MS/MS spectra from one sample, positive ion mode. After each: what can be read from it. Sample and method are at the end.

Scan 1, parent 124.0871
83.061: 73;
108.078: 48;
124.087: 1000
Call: Ion formula C6H10N3+; adduct and structure open. A better scan would help confirm this. (p = 0.96). Observed at 11.6 min.
Peak assignments: m/z 83.061 C4H7N2+ (C2H3N lost) | m/z 124.087 C6H10N3+ precursor

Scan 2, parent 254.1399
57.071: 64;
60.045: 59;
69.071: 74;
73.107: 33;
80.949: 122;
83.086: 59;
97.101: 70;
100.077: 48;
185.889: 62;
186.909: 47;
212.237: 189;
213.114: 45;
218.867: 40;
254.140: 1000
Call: Ion formula C14H16N5+; adduct and structure open. A better scan would help confirm this. Observed at 11.8 min.

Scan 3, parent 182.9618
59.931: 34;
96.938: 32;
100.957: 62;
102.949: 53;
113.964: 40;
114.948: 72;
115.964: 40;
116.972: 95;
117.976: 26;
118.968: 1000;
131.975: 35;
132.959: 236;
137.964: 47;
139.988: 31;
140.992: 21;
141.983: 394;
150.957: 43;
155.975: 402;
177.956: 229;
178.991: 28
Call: Reads as inorganic or metal-containing ion. (p = 0.80). Observed at 11.9 min.

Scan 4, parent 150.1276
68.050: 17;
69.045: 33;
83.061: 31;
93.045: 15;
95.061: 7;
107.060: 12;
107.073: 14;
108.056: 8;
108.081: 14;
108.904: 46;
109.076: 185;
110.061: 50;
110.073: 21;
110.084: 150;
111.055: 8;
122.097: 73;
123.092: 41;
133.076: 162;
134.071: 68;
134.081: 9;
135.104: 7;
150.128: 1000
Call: Ion formula C10H16N+; adduct and structure open. Observed at 11.8 min.

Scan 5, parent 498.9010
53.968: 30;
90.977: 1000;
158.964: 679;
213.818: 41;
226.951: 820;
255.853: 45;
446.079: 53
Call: Reads as salt cluster ion (C7H3O10F6Na6+). (p = 0.96). Observed at 11.8 min.

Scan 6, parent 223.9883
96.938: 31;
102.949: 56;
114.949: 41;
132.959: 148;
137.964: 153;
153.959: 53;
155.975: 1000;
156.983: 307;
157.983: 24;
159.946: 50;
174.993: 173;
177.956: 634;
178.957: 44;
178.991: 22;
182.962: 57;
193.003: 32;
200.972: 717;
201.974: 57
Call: Reads as inorganic or metal-containing ion. (p = 0.80). Observed at 11.8 min.

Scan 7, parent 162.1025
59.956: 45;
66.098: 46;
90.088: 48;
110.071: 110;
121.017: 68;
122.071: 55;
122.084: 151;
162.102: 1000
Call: C9H12N3+; most likely C9H11N3 as [M+H]+. No structure assigned. (p = 0.79). Observed at 11.7 min.
Peak assignments: m/z 110.071 C5H8N3+ (C4H4 lost) | m/z 122.071 C6H8N3+ (C3H4 lost) | m/z 122.084 C7H10N2+• | m/z 162.102 C9H12N3+ precursor

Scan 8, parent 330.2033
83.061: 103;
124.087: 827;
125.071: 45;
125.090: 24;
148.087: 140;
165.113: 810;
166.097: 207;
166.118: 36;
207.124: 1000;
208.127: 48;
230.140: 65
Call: Tentative composition C16H24N7O+. This ion alone may not settle the call. (p = 0.61). Observed at 11.8 min.
Peak assignments: m/z 83.061 C4H7N2+ | m/z 124.087 C6H10N3+ | m/z 125.071 C6H9N2O+ | m/z 148.087 C8H10N3+ | m/z 165.113 C8H13N4+ | m/z 166.097 C8H12N3O+ | m/z 207.124 C10H15N4O+ | m/z 230.140 C12H16N5+

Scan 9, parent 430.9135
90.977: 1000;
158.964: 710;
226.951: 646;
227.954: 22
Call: Reads as salt cluster ion (C6H6O12Na7+). (p = 0.84). Observed at 11.8 min.

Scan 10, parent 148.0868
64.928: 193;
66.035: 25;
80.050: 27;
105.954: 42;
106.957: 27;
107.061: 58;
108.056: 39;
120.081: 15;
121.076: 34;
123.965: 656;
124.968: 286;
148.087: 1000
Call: Tentative composition C8H10N3+. Much of the strong signal is not assigned to this ion. Observed at 11.8 min.

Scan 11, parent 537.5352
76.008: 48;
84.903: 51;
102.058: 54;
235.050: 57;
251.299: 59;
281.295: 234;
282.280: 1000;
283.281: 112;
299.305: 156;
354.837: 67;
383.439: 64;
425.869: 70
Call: [M+H]+ of C34H68N2O2; a weak lead is N-[2-(hexadecanoylamino)ethyl]hexadecanamide, CCCCCCCCCCCCCCCC(=O)NCCNC(=O)CCCCCCCCCCCCCCC or something close to it. Class: Fatty Acyls. A better scan would help confirm this. (p = 0.53). Observed at 11.8 min.
Peak assignments: m/z 281.295 C18H37N2+ | m/z 282.280 C18H36NO+
Chance of each structure for C34H68N2O2 [M+H]+: N-[2-(hexadecanoylamino)ethyl]hexadecanamide, CCCCCCCCCCCCCCCC(=O)NCCNC(=O)CCCCCCCCCCCCCCC, p=0.53 | something else, p=0.47

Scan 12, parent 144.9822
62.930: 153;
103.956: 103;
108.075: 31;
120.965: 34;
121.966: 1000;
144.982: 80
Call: Reads as inorganic or metal-containing ion. (p = 0.80). Observed at 11.3 min.

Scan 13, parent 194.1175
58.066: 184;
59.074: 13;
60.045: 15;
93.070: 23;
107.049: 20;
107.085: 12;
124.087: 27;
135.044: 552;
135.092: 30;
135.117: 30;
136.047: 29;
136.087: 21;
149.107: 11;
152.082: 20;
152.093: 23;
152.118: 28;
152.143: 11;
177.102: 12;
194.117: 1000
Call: Tentatively (4-carboxyphenyl)methyl-trimethylazanium, C[N+](C)(C)Cc1ccc(C(=O)O)cc1 (C11H16NO2, [M]+). (p = 0.54). Observed at 11.8 min.
Peak assignments: m/z 58.066 C3H8N+ | m/z 93.070 C7H9+ | m/z 135.044 C8H7O2+ (C3H9N lost) | m/z 135.117 C10H15+ (CHNO2 lost) | m/z 194.117 C11H16NO2+ precursor
Chance of each structure for C11H16NO2 [M]+: (4-carboxyphenyl)methyl-trimethylazanium, C[N+](C)(C)Cc1ccc(C(=O)O)cc1, p=0.54 | (3-carboxyphenyl)methyl-trimethylazanium, C[N+](C)(C)Cc1cccc(C(=O)O)c1, p=0.06 | something else, p=0.40

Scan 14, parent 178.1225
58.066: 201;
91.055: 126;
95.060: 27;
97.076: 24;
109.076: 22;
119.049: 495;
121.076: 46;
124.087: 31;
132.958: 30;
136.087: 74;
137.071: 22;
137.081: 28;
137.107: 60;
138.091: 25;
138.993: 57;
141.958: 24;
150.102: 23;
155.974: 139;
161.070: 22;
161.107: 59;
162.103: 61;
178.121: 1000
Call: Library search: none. No formula scored well. Losses from the precursor: C3H9N to 119.049. Small ions: 162.103 C9H12N3+, 137.107 C8H13N2+, 136.087 C7H10N3+, 91.055 C7H7+. Often a marker: 91.055 (benzyl or tropylium); isomers are possible. Observed at 11.8 min.

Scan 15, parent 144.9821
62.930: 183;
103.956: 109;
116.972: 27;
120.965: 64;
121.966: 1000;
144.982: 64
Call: Reads as inorganic or metal-containing ion. (p = 0.80). Observed at 10.3 min.

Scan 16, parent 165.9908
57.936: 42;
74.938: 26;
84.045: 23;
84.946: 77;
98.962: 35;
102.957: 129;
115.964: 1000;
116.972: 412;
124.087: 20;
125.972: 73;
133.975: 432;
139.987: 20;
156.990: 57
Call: Reads as inorganic or metal-containing ion. (p = 0.80). Observed at 9.6 min.

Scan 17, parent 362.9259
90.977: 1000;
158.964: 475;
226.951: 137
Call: Reads as salt cluster ion (C5H5O10Na6+). (p = 0.94). Observed at 11.8 min.

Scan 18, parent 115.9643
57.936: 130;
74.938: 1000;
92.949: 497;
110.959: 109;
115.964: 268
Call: Reads as inorganic or metal-containing ion. (p = 0.80). Observed at 11.9 min.

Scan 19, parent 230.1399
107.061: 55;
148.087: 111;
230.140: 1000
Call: C12H16N5+; most likely C12H15N5 as [M+H]+. No structure assigned. A better scan would help confirm this. (p = 0.85). Observed at 11.7 min.
Peak assignments: m/z 107.061 C6H7N2+ | m/z 148.087 C8H10N3+ (C4H6N2 lost) | m/z 230.140 C12H16N5+ precursor

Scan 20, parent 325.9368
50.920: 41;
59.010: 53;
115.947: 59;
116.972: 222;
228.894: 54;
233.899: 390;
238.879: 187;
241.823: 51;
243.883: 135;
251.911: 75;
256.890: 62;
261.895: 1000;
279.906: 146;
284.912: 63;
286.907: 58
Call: Reads as inorganic or metal-containing ion. (p = 0.80). Observed at 9.6 min.

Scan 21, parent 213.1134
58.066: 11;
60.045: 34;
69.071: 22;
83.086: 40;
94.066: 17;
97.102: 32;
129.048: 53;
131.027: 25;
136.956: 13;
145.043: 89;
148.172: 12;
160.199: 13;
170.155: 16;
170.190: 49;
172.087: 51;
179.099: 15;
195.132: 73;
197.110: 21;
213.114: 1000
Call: Ion formula C12H13N4+; adduct and structure open. This ion alone may not settle the call. Observed at 11.8 min.

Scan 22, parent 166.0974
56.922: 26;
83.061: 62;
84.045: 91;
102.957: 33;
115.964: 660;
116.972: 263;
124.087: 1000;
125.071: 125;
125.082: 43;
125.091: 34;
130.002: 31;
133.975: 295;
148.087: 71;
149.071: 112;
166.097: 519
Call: C8H12N3O+; most likely C8H11N3O as [M+H]+. No structure assigned. A better scan would help confirm this. (p = 0.88). Observed at 11.7 min.
Peak assignments: m/z 83.061 C4H7N2+ (C4H5NO lost) | m/z 84.045 C4H6NO+ (C4H6N2 lost) | m/z 124.087 C6H10N3+ (C2H2O lost) | m/z 125.071 C6H9N2O+ (C2H3N lost) | m/z 148.087 C8H10N3+ (H2O lost) | m/z 149.071 C8H9N2O+ (NH3 lost) | m/z 166.097 C8H12N3O+ precursor

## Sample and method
Species: Rattus norvegicus
MS platform: Q Exactive
Latitude and longitude as deposited: 42.06 N, 87.67 W
Method: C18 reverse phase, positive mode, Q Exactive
Time: time point 2
Extract: methanol-water methanol-water (1:1)
Treatment: control diet
Strain: Sprague Dawley
Material: feces
Study: ONR Primary - Stool and Plasma
Repository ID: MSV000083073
